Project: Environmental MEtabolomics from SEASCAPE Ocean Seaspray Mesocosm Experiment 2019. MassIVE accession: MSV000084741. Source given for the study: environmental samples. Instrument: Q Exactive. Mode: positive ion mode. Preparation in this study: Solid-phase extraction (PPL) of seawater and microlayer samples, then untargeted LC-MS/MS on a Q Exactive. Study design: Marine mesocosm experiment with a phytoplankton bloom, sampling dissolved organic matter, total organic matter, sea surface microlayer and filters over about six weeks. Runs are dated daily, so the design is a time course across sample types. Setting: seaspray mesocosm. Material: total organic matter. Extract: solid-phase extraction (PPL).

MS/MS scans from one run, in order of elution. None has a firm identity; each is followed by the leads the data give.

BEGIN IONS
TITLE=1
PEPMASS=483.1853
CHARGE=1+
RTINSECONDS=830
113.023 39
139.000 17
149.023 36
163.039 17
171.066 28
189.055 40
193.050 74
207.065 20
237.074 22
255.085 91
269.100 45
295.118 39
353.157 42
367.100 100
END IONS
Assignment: Tentative composition C23H31O11+. Another ion of the same compound would help confirm this.

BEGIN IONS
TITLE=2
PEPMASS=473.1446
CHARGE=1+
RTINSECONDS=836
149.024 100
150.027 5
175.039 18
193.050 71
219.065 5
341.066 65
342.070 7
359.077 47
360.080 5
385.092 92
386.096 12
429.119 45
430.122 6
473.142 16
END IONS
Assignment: [M+H]+ of C24H24O10; a weak lead is O=C1OCCOCCOC(=O)c2cccc(c2)C(=O)OCCOCCOC(=O)c2cccc1c2 or something close to it. Likely class: Carboxylic acids and derivatives. Estimated probability 0.52.
Ranked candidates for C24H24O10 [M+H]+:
  O=C1OCCOCCOC(=O)c2ccc(cc2)C(=O)OCCOCCOC(=O)c2ccc1cc2, p=30%
  O=C1OCCOCCOC(=O)c2cccc(c2)C(=O)OCCOCCOC(=O)c2cccc1c2, p=10%
  O=C1OCCOCCOC(=O)c2ccccc2C(=O)OCCOCCOC(=O)c2ccccc21, p=5%
  not listed, p=55%
Fragment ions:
  149.024 C8H5O3+
  175.039 C10H7O3+
  193.050 C10H9O4+
  219.065 C12H11O4+
  341.066 C18H13O7+
  359.077 C18H15O8+
  385.092 C20H17O8+
  429.119 C22H21O9+
  473.142 C24H25O10+ (precursor)

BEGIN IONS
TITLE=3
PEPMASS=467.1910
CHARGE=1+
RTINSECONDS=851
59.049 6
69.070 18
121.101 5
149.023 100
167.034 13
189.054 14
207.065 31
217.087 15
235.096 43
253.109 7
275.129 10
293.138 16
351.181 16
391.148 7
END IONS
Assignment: Ion C23H31O10+, likely [M+H]+ of C23H30O10; structure open. Estimated probability 0.76.
Fragment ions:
  59.049 C3H7O+
  69.070 C5H9+
  121.101 C9H13+
  149.023 C8H5O3+
  167.034 C8H7O4+
  189.054 C11H9O3+
  207.065 C11H11O4+
  217.087 C13H13O3+
  235.096 C13H15O4+
  275.129 C16H19O4+
  293.138 C16H21O5+

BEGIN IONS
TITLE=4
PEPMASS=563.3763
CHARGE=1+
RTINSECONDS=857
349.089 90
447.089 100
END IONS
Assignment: The ion is C27H56NaO10+. Another ion of the same compound would help confirm this.

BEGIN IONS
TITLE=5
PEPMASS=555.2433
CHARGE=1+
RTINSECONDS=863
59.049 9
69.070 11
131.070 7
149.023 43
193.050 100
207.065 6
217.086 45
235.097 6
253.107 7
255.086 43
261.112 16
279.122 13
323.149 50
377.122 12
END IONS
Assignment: Tentative composition C27H39O12+. Estimated probability 0.61.
Fragment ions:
  59.049 C3H7O+
  69.070 C5H9+
  131.070 C6H11O3+
  149.023 C8H5O3+
  193.050 C10H9O4+
  207.065 C11H11O4+
  217.086 C13H13O3+
  235.097 C13H15O4+
  253.107 C13H17O5+
  255.086 C12H15O6+
  261.112 C15H17O4+
  279.122 C15H19O5+
  323.149 C17H23O6+
  377.122 C19H21O8+

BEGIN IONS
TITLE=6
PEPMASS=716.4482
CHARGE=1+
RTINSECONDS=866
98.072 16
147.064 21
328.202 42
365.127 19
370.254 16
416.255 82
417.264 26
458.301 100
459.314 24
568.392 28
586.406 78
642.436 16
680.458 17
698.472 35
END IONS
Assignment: Low-mass fragments fit 98.072 C4H8N3+. No confident formula. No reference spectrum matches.

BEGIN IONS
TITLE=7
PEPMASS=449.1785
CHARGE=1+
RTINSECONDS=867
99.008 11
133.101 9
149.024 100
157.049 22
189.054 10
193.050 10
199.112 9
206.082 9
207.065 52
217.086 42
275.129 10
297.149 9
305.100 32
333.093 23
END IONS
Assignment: Low-mass fragments fit 157.049 C7H9O4+, 133.101 C10H13+, 99.008 C4H3O3+. No confident formula. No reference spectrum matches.

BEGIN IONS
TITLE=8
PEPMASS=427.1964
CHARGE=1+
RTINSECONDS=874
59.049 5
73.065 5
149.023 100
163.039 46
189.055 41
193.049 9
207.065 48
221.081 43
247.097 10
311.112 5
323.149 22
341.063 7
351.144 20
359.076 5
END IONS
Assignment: Ion C21H31O9+, likely [M+H]+ of C21H30O9; structure open. Likely class: Benzene and substituted derivatives. Estimated probability 0.88.
Fragment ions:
  59.049 C3H7O+
  73.065 C4H9O+
  149.023 C8H5O3+
  163.039 C9H7O3+
  189.055 C11H9O3+
  193.049 C10H9O4+
  207.065 C11H11O4+
  221.081 C12H13O4+
  247.097 C14H15O4+
  311.112 C15H19O7+
  323.149 C17H23O6+
  351.144 C18H23O7+

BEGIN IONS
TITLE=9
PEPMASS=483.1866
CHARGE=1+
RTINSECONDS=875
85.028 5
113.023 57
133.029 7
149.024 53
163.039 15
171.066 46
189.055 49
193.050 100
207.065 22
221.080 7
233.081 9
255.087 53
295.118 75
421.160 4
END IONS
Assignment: Tentative composition C23H31O11+. Estimated probability 0.82.
Fragment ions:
  85.028 C4H5O2+
  113.023 C5H5O3+
  133.029 C8H5O2+
  149.024 C8H5O3+
  163.039 C9H7O3+
  171.066 C8H11O4+
  189.055 C11H9O3+
  193.050 C10H9O4+
  207.065 C11H11O4+
  221.080 C12H13O4+
  233.081 C13H13O4+
  255.087 C12H15O6+
  295.118 C15H19O6+

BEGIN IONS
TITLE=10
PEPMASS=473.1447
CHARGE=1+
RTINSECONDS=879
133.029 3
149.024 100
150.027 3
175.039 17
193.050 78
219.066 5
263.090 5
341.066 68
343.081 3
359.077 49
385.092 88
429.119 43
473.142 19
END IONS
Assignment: [M+H]+ of C24H24O10; a weak lead is O=C1OCCOCCOC(=O)c2cccc(c2)C(=O)OCCOCCOC(=O)c2cccc1c2 or something close to it. Likely class: Carboxylic acids and derivatives. Estimated probability 0.52.
Ranked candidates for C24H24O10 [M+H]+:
  O=C1OCCOCCOC(=O)c2ccc(cc2)C(=O)OCCOCCOC(=O)c2ccc1cc2, p=30%
  O=C1OCCOCCOC(=O)c2cccc(c2)C(=O)OCCOCCOC(=O)c2cccc1c2, p=10%
  O=C1OCCOCCOC(=O)c2ccccc2C(=O)OCCOCCOC(=O)c2ccccc21, p=5%
  not listed, p=55%
Fragment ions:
  149.024 C8H5O3+
  175.039 C10H7O3+
  193.050 C10H9O4+
  219.066 C12H11O4+
  341.066 C18H13O7+
  359.077 C18H15O8+
  385.092 C20H17O8+
  429.119 C22H21O9+
  473.142 C24H25O10+ (precursor)

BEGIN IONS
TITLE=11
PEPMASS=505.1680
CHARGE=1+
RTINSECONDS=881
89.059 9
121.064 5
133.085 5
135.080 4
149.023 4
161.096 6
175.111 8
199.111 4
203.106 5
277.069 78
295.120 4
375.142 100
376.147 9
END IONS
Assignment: Tentative composition C23H30NaO11+. Estimated probability 0.71.
Fragment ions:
  89.059 C4H9O2+
  121.064 C8H9O+
  133.085 C6H13O3+
  135.080 C9H11O+
  149.023 C8H5O3+
  161.096 C11H13O+
  175.111 C12H15O+
  199.111 C14H15O+
  203.106 C13H15O2+
  277.069 C12H14NaO6+
  375.142 C18H24NaO7+

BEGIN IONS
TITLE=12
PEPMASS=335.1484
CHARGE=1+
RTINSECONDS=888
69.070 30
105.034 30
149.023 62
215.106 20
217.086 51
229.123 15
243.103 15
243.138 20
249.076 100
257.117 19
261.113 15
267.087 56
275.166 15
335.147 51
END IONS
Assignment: Precursor loses C5H8 to 267.087. Ranked ion formulas (unconfirmed): C18H23O6+, score 0.63. The first would be C18H22O6 as [M+H]+. Assuming C18H23O6+: fragments: 267.087 C13H15O6+, 261.113 C15H17O4+, 257.117 C16H17O3+, 249.076 C13H13O5+, 243.138 C16H19O2+, 229.123 C15H17O2+, 217.086 C13H13O3+, 215.106 C14H15O2+, 149.023 C8H5O3+, 105.034 C7H5O+, 69.070 C5H9+. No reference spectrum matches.

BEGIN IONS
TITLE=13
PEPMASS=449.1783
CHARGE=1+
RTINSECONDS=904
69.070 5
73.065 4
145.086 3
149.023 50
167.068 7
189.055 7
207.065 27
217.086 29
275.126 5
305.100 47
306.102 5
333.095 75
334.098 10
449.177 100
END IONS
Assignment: Ion C21H30NaO9+, likely [M+Na]+ of C21H30O9; structure open. Likely class: Benzene and substituted derivatives. This scan alone may not settle the call. Estimated probability 0.79.
Fragment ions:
  69.070 C5H9+
  73.065 C4H9O+
  145.086 C7H13O3+
  149.023 C8H5O3+
  167.068 C7H12NaO3+
  189.055 C11H9O3+
  207.065 C11H11O4+
  217.086 C13H13O3+
  275.126 C14H20NaO4+
  305.100 C14H18NaO6+
  333.095 C15H18NaO7+
  449.177 C21H30NaO9+ (precursor)

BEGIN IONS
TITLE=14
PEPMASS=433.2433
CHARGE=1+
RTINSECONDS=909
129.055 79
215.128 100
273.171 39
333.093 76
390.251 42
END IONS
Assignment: The ion is C21H37O9+. This scan alone may not settle the call. Estimated probability 0.94.
Fragment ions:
  129.055 C6H9O3+
  215.128 C11H19O4+

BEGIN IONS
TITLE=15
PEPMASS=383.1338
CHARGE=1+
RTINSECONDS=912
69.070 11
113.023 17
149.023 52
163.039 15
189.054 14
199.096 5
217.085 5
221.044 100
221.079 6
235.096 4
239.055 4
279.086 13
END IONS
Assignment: Tentative composition C18H23O9+. Estimated probability 0.81.
Fragment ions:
  69.070 C5H9+
  113.023 C5H5O3+
  149.023 C8H5O3+
  163.039 C9H7O3+
  189.054 C11H9O3+
  199.096 C10H15O4+
  221.044 C11H9O5+
  279.086 C14H15O6+

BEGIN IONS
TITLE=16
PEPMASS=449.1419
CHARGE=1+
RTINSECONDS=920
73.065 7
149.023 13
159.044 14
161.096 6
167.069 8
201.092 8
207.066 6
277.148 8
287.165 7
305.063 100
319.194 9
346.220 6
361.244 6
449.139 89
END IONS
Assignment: Low-mass fragments fit 73.065 C4H9O+. No confident formula. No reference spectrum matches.

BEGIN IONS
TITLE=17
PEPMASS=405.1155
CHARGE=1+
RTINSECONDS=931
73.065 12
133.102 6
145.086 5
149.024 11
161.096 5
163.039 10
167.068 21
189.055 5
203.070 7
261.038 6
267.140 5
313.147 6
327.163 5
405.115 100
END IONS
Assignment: Low-mass fragments fit 145.086 C7H13O3+, 133.102 C10H13+, 73.065 C4H9O+. No confident formula. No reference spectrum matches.

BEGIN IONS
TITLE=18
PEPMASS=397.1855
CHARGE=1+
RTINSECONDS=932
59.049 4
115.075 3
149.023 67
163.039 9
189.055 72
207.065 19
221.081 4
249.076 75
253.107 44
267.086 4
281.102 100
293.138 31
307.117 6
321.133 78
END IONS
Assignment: Ion C20H29O8+, likely [M+H]+ of C20H28O8; structure open. Estimated probability 0.73.
Fragment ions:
  149.023 C8H5O3+
  163.039 C9H7O3+
  189.055 C11H9O3+
  207.065 C11H11O4+
  249.076 C13H13O5+
  253.107 C13H17O5+
  267.086 C13H15O6+
  281.102 C14H17O6+
  293.138 C16H21O5+
  307.117 C16H19O6+
  321.133 C17H21O6+

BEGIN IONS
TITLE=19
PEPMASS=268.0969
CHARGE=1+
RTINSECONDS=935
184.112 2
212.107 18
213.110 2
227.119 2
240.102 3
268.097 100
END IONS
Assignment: The ion is C16H14NO3+. Likely class: Coumarins and derivatives. Estimated probability 0.95.
Ranked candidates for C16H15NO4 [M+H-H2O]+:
  Coumarin 343, O=C(O)c1cc2cc3c4c(c2oc1=O)CCCN4CCC3, p=30%
  not listed, p=70%
Fragment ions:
  184.112 C13H14N+
  212.107 C14H14NO+
  240.102 C15H14NO2+
  268.097 C16H14NO3+ (precursor)

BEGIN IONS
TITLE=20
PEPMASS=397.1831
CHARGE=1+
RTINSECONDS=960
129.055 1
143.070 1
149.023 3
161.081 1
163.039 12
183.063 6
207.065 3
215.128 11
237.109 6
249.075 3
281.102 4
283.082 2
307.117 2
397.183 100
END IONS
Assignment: Tentative composition C18H30NaO8+. Estimated probability 0.51.
Fragment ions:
  129.055 C6H9O3+
  143.070 C7H11O3+
  149.023 C8H5O3+
  161.081 C7H13O4+
  163.039 C9H7O3+
  183.063 C7H12NaO4+
  207.065 C11H11O4+
  215.128 C11H19O4+
  237.109 C11H18NaO4+
  397.183 C18H30NaO8+ (precursor)

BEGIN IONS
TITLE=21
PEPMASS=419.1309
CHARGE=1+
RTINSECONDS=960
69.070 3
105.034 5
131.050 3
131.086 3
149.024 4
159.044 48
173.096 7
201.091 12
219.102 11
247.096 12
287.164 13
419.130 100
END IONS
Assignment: Tentative composition C19H24NaO9+. This scan alone may not settle the call. Estimated probability 0.69.
Fragment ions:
  69.070 C5H9+
  105.034 C7H5O+
  131.050 C9H7O+
  131.086 C10H11+
  149.024 C8H5O3+
  159.044 C10H7O2+
  173.096 C12H13O+
  201.091 C13H13O2+
  219.102 C13H15O3+
  247.096 C14H15O4+
  419.130 C19H24NaO9+ (precursor)

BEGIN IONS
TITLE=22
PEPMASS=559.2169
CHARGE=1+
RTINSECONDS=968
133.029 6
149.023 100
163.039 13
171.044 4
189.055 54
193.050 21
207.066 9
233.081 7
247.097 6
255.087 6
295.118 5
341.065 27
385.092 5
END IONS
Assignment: Tentative composition C29H35O11+. Estimated probability 0.68.
Fragment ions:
  133.029 C8H5O2+
  149.023 C8H5O3+
  163.039 C9H7O3+
  189.055 C11H9O3+
  193.050 C10H9O4+
  207.066 C11H11O4+
  233.081 C13H13O4+
  247.097 C14H15O4+
  255.087 C12H15O6+
  295.118 C15H19O6+
  341.065 C18H13O7+
  385.092 C20H17O8+

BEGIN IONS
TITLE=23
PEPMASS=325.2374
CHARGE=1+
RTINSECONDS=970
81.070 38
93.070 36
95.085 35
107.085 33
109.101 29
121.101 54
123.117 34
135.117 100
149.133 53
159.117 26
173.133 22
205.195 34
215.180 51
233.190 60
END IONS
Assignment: Likely the lipid MG 16:3 (C19H32O4, [M+H]+). Estimated probability 0.88.
Fragment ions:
  81.070 C6H9+
  93.070 C7H9+
  95.085 C7H11+
  107.085 C8H11+
  109.101 C8H13+
  121.101 C9H13+
  123.117 C9H15+
  135.117 C10H15+
  149.133 C11H17+
  159.117 C12H15+
  173.133 C13H17+
  205.195 C15H25+
  215.180 C16H23+
  233.190 C16H25O+

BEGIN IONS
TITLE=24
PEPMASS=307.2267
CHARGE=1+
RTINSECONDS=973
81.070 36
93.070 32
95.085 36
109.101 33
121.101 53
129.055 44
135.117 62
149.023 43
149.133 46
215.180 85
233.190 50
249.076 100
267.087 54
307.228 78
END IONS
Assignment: The ion is C19H31O3+. Estimated probability 1.00.
Fragment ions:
  81.070 C6H9+
  93.070 C7H9+
  95.085 C7H11+
  109.101 C8H13+
  121.101 C9H13+
  129.055 C6H9O3+
  135.117 C10H15+
  149.133 C11H17+
  215.180 C16H23+
  233.190 C16H25O+
  307.228 C19H31O3+ (precursor)

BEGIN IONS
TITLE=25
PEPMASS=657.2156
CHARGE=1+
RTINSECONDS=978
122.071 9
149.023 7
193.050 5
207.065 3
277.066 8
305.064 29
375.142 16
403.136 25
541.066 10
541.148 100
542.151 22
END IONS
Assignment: Ion C31H38NaO14+, likely [M+Na]+ of C31H38O14; structure open. This scan alone may not settle the call. Estimated probability 0.75.
Fragment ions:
  149.023 C8H5O3+
  193.050 C10H9O4+
  305.064 C13H14NaO7+
  375.142 C18H24NaO7+
  403.136 C19H24NaO8+

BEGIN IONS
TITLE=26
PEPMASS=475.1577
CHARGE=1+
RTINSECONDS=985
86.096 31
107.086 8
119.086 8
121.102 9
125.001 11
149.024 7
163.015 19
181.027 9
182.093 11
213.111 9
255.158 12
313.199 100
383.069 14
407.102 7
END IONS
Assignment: Low-mass fragments fit 119.086 C9H11+, 107.086 C8H11+, 86.096 C5H12N+. Possible markers: 86.096 (leucine or isoleucine immonium). No confident formula. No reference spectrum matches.

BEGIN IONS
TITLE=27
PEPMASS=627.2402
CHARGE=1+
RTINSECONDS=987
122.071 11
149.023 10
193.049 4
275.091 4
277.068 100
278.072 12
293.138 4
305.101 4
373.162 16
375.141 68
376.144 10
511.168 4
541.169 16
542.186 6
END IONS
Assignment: Ion C31H40NaO12+, likely [M+Na]+ of C31H40O12; structure open. Estimated probability 0.87.
Fragment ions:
  149.023 C8H5O3+
  277.068 C12H14NaO6+
  293.138 C16H21O5+
  305.101 C16H17O6+
  373.162 C19H26NaO6+
  375.141 C18H24NaO7+
  541.169 C26H30NaO11+

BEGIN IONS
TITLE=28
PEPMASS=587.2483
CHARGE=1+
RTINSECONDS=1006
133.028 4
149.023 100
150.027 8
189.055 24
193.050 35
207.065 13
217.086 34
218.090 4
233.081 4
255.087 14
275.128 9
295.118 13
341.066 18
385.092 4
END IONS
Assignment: Tentative composition C31H39O11+. Estimated probability 0.81.
Fragment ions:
  133.028 C8H5O2+
  149.023 C8H5O3+
  189.055 C11H9O3+
  193.050 C10H9O4+
  207.065 C11H11O4+
  217.086 C13H13O3+
  233.081 C13H13O4+
  255.087 C12H15O6+
  275.128 C16H19O4+
  295.118 C15H19O6+
  341.066 C18H13O7+
  385.092 C20H17O8+

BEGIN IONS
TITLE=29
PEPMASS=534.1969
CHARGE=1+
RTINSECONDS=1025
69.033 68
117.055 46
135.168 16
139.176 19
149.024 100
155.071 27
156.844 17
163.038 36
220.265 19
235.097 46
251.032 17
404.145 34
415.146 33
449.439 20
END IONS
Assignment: Ion C26H32NO11+, likely [M+NH4]+ of C26H28O11; structure open. This scan alone may not settle the call. Estimated probability 0.89.
Fragment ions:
  69.033 C4H5O+
  117.055 C5H9O3+
  149.024 C8H5O3+
  155.071 C8H11O3+
  163.038 C9H7O3+
  404.145 C21H24O8+•
